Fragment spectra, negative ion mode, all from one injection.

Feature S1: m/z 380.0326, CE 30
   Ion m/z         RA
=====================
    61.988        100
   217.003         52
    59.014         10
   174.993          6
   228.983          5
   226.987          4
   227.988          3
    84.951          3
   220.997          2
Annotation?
Low-mass fragments fit 59.014 C2H3O2-. Candidate ion formulas, none certain: C16H9F3N3O3S- (89% of fragment height); C12H15ClN3O7S- (86% of fragment height). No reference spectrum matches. Retention time: 13.8 min.

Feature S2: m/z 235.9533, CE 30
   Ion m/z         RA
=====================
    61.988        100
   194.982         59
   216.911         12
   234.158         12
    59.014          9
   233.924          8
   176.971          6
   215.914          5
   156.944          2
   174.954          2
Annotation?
Reads as inorganic or metal-containing ion. (p = 0.80). Retention time: 13.8 min.

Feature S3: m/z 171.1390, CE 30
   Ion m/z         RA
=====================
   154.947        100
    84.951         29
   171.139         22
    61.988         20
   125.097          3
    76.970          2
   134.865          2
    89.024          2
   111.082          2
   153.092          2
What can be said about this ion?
Ion formula C10H19O2-; adduct and structure open. Much of the strong signal is not assigned to this ion. The spectrum may be mixed. Retention time: 13.8 min.

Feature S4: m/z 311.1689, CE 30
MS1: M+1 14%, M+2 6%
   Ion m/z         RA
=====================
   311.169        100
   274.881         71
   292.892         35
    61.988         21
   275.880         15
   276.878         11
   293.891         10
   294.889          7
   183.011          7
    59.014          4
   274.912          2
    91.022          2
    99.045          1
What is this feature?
Tentative composition C17H27O3S-. Much of the strong signal is not assigned to this ion. Retention time: 13.8 min.

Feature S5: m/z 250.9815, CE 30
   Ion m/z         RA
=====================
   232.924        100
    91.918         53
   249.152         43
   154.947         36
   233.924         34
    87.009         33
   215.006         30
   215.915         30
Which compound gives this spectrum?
Reads as inorganic or metal-containing ion. A better scan would help confirm this. (p = 0.78). Retention time: 13.8 min.

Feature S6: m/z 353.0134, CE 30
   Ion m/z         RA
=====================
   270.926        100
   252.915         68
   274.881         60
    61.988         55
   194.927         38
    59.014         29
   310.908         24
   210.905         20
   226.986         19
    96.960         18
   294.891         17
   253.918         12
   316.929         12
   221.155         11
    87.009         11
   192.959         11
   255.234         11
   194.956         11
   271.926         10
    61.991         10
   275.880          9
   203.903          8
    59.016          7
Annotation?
Reads as inorganic or metal-containing ion. (p = 0.80). Retention time: 13.8 min.

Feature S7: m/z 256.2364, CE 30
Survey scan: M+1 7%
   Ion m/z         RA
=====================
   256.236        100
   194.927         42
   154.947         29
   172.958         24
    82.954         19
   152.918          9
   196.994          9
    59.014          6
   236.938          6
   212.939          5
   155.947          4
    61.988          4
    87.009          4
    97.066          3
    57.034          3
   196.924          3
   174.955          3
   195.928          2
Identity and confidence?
Ion formula C16H31O2-; adduct and structure open. What was isolated is the M+1 isotope of that ion. Retention time: 13.9 min.

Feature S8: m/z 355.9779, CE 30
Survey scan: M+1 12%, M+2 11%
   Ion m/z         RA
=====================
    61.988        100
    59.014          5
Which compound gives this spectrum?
Low-mass fragments fit 59.014 C2H3O2-. Candidate ion formulas, none certain: C14H5ClF2NO6- (100% of fragment height). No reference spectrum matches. Retention time: 13.9 min.

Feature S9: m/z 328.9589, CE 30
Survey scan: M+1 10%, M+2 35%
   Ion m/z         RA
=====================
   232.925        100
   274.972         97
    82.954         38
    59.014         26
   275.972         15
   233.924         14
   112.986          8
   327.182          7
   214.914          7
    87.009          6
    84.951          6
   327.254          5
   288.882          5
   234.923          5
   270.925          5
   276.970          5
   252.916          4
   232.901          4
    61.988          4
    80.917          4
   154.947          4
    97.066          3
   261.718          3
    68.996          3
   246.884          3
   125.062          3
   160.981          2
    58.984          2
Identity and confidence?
Reads as inorganic or metal-containing ion. (p = 0.80). Retention time: 13.9 min.

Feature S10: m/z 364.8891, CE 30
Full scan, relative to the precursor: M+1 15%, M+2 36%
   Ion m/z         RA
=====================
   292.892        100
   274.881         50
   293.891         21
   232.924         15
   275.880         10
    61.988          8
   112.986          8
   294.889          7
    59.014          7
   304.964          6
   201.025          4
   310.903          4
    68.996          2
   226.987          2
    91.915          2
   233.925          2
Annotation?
Reads as inorganic or metal-containing ion. (p = 0.80). Retention time: 13.9 min.

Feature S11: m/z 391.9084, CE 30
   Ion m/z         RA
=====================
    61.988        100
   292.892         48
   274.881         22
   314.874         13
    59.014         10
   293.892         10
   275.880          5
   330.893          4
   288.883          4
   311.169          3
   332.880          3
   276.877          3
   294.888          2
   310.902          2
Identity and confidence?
Reads as inorganic or metal-containing ion. (p = 0.80). Retention time: 13.9 min.

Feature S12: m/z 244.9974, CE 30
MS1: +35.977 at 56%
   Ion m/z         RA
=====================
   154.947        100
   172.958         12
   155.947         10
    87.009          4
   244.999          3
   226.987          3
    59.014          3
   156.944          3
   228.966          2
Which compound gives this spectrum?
Reads as inorganic or metal-containing ion. (p = 0.80). Retention time: 13.9 min.

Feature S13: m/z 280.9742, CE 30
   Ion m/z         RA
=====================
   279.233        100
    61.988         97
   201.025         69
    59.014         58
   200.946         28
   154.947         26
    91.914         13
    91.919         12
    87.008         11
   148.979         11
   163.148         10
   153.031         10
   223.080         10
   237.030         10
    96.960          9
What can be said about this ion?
Low-mass fragments fit 59.014 C2H3O2-. Formula: undetermined. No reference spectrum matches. Retention time: 13.9 min.

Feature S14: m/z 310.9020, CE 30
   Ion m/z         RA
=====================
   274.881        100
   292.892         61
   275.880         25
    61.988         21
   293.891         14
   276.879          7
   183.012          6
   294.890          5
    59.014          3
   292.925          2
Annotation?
Reads as inorganic or metal-containing ion. (p = 0.80) The spectrum may be mixed. Retention time: 13.9 min.

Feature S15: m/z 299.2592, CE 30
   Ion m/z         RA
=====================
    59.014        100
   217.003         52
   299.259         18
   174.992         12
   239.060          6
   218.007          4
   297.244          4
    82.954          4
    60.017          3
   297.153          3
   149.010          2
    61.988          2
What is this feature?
Tentative composition C18H35O3-. (p = 0.62) The spectrum may be mixed. Retention time: 13.9 min.
Peak assignments: 59.014 = C2H3O2- | 299.259 = C18H35O3- (precursor)
Ranked candidates for C18H36O3 [M-H]-: 3-hydroxyoctadecanoate, CCCCCCCCCCCCCCCC(O)CC(=O)O 32% | not listed 68%

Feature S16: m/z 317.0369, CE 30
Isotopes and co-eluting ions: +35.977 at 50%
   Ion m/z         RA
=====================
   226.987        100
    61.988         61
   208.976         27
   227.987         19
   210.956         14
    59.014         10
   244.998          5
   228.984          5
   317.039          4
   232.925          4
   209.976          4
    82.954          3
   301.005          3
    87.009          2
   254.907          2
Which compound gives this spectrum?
Reads as inorganic or metal-containing ion. (p = 0.80). Retention time: 13.9 min.

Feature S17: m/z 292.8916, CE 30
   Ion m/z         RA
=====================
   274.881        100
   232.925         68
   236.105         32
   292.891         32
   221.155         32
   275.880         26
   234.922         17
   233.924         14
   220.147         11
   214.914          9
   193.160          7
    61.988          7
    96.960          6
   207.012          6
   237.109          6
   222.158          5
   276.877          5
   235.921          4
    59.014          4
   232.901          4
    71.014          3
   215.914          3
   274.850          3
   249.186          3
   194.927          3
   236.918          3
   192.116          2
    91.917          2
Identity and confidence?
Reads as inorganic or metal-containing ion. (p = 0.80). Retention time: 13.9 min.

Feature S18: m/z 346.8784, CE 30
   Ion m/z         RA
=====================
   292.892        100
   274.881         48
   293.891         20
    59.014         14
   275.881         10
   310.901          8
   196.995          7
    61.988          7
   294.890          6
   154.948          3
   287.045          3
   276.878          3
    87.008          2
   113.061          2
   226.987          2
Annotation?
Reads as inorganic or metal-containing ion. (p = 0.80). Retention time: 13.9 min.

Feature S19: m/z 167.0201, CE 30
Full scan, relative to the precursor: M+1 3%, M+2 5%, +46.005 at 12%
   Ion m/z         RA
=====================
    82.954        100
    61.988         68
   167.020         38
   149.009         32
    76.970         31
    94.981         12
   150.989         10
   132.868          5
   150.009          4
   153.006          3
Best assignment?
Probably not a sample metabolite as such: magnesium adduct ion, MgC3H10NO3Cl-. (p = 0.72). Retention time: 13.9 min.

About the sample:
MS platform: Thermo Q Exactive Orbitrap
Preparation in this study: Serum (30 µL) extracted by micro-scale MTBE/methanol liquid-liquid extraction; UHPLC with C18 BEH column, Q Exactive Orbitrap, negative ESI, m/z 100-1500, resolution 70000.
Run type: pooled QC
Sample: chromatography: Reversed phase; ACQUITY UPLC BEH C18 (50 x 2.1 mm, 1.7 µm); material: Blood (serum)
Title: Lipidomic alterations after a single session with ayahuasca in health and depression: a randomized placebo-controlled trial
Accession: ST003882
